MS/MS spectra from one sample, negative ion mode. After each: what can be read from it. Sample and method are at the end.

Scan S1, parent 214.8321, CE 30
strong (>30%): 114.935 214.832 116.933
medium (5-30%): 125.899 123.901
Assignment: Reads as inorganic or metal-containing ion. (p = 0.80). Retention 7.8 min.

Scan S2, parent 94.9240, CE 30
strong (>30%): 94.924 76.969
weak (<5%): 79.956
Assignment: Reads as inorganic or metal-containing ion. (p = 0.65). Retention 8.1 min.

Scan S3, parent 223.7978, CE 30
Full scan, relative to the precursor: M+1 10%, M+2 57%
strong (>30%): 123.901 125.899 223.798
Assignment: Reads as inorganic or metal-containing ion. (p = 0.80). Retention 8.2 min.

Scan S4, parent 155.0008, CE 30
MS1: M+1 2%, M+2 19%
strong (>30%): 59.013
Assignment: Tentative formulas, best first: C3H7O5S-, score 0.61. If right, neutral C3H8O5S, [M-H]-. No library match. Retention 8.5 min.

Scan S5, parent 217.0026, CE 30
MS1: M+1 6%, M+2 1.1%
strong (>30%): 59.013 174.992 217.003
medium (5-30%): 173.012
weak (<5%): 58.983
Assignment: Neutral losses: C2H2O to 174.992. Tentative formulas, best first: C4H11O6P2-, score 0.46; C5H5N4O4S-, score 0.23. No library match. Retention 8.9 min.

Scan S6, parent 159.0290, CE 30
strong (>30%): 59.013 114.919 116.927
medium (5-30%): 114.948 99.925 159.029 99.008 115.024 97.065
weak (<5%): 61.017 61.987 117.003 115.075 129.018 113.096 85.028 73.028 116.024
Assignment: Best ion formula, uncertain: C6H7O5-. The spectrum may be mixed. Retention 9.2 min.

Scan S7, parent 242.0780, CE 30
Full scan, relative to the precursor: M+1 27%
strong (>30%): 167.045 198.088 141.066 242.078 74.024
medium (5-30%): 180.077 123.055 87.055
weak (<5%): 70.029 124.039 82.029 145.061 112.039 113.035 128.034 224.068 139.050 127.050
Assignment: Neutral losses: CO2 to 198.088, C2H5NO2 to 167.045. No formula scored well. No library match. Retention 10.7 min.

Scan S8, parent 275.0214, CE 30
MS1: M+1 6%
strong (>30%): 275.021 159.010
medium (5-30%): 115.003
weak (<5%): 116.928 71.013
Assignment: Tentative formulas, best first: C10H11O7S-, score 0.18. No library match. Retention 10.8 min.

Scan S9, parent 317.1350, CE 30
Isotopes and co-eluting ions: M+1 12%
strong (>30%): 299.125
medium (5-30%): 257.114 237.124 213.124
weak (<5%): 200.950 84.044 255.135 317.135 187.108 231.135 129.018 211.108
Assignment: Tentative formulas, best first: C13H21N2O7-, score 0.84. If right, neutral C13H22N2O7, [M-H]-. Assuming C13H21N2O7-: assigned ions: 299.125 C13H19N2O6-, 257.114 C11H17N2O5-, 255.135 C12H19N2O4-, 237.124 C12H17N2O3-, 213.124 C10H17N2O3-, 84.044 C4H6NO-. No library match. Retention 10.8 min.

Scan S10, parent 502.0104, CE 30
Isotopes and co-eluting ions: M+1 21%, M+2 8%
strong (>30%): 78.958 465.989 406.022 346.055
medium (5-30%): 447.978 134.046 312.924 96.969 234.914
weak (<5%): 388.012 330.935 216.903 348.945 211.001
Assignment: Neutral losses: 2 H2O to 465.989, 3 H2O to 447.978. No formula scored well. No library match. Retention 11.0 min.

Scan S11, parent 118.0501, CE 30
strong (>30%): 100.925 74.024 [C2H4NO2-] 72.008 [C2H2NO2-] 74.032 118.050 [precursor] 59.013 [C2H3O2-]
medium (5-30%): 73.028 [C3H5O2-] 91.029 90.034 76.886
Assignment: Ion C4H8NO3-, likely [M-H]- of C4H9NO3; structure open. (p = 0.94) The spectrum may be mixed. Retention 11.0 min.
Candidates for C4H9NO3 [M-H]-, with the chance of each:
- threonine, CC(O)C(N)C(=O)O: 29%
- 2,3-dihydroxybutanamide, CC(O)C(O)C(N)=O: 12%
- 3-amino-3-hydroxy-2-methylpropanoic acid, CC(C(=O)O)C(N)O: 4%
- other: 55%

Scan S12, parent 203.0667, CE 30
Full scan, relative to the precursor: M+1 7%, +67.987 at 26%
strong (>30%): 128.034 [C5H6NO3-] 185.056 [C7H9N2O4-] 141.066 [C6H9N2O2-]
medium (5-30%): 74.024 [C2H4NO2-] 167.045 [C7H7N2O3-]
weak (<5%): 59.013 85.040 82.029 203.067 [precursor] 113.071 113.035 84.044
Assignment: Best ion formula, uncertain: C7H11N2O5-. This spectrum alone may not be enough to confirm it. (p = 0.66). Retention 11.1 min.

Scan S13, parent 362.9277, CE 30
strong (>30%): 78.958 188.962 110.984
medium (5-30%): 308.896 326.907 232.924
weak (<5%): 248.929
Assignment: Reads as inorganic or metal-containing ion. (p = 0.80). Retention 11.2 min.

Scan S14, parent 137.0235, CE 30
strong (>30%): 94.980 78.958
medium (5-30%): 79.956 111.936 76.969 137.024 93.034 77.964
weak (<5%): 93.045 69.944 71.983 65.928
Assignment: Reads as inorganic or metal-containing ion. (p = 0.80) The spectrum may be mixed. Retention 11.6 min.

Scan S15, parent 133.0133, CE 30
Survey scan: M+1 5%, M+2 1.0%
strong (>30%): 115.003 [C4H3O4-] 133.013 [precursor] 71.013 [C3H3O2-]
medium (5-30%): 72.992 [C2HO3-] 89.023 [C3H5O3-]
weak (<5%): 130.150
Assignment: [M-H]- of C4H6O5; best candidate, uncertain: Malic acid, O=C(O)CC(O)C(=O)O. (p = 0.55). Retention 11.7 min.
Candidates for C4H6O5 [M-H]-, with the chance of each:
- Malic acid, O=C(O)CC(O)C(=O)O: 55%
- 2,3-dihydroxy-4-oxobutanoic acid, O=CC(O)C(O)C(=O)O: 3%
- other: 42%

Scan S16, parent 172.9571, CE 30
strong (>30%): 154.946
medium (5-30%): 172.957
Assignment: Neutral losses: H2O to 154.946. Tentative formulas, best first: C5H2ClN2OS-, score 0.20. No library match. Retention 11.8 min.

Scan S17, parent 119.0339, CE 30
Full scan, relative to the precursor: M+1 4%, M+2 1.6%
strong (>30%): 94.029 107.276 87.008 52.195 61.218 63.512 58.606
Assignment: Best ion formula, uncertain: C4H7O4-. This ion alone may not settle the call. Much of the strong signal is not assigned to this ion. Retention 12.0 min.

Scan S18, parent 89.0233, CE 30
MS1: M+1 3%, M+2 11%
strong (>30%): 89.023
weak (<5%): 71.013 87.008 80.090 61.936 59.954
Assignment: Neutral losses: H2O to 71.013. Tentative formulas, best first: C3H5O3-, score 0.91. If right, neutral C3H6O3, [M-H]-. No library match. Retention 13.0 min.

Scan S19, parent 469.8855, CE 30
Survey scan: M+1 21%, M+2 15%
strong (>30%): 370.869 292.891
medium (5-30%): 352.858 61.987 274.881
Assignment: Reads as inorganic or metal-containing ion. (p = 0.80). Retention 13.0 min.

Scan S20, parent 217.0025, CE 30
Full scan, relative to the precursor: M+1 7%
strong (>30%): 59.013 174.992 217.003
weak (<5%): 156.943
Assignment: Neutral losses: C2H2O to 174.992. Tentative formulas, best first: C4H11O6P2-, score 0.47. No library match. Retention 13.3 min.

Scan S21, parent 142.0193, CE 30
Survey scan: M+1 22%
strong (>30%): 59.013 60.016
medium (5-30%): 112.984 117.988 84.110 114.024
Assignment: Neutral losses: CO to 114.024. No formula scored well. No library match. Retention 13.6 min.

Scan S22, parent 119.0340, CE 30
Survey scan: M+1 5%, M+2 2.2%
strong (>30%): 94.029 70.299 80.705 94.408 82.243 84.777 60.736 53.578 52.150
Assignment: Best ion formula, uncertain: C4H7O4-. This ion alone may not settle the call. Much of the strong signal is not assigned to this ion. Retention 14.2 min.

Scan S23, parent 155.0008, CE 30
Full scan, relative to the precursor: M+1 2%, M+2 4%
strong (>30%): 59.013 [C2H3O2-]
weak (<5%): 136.936 58.983
Assignment: Best ion formula, uncertain: C3H7O5S-. This ion alone may not settle the call. (p = 0.60). Retention 15.3 min.

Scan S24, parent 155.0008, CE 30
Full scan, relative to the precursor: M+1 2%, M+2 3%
strong (>30%): 59.013 [C2H3O2-]
weak (<5%): 136.936 58.983
Assignment: Best ion formula, uncertain: C3H7O5S-. This ion alone may not settle the call. (p = 0.60). Retention 15.9 min.

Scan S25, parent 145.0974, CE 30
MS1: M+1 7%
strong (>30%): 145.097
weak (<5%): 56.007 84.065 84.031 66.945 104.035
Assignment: Best ion formula, uncertain: C6H13N2O2-. Retention 17.4 min.

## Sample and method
Species: Mus musculus
Acquired on: Thermo Q Exactive HF-X Orbitrap
Run details: method: HILIC negative mode; treatment: fed (control); extract: acetonitrile/methanol/water 4/4/2; material: Liver; genotype: wild type
Data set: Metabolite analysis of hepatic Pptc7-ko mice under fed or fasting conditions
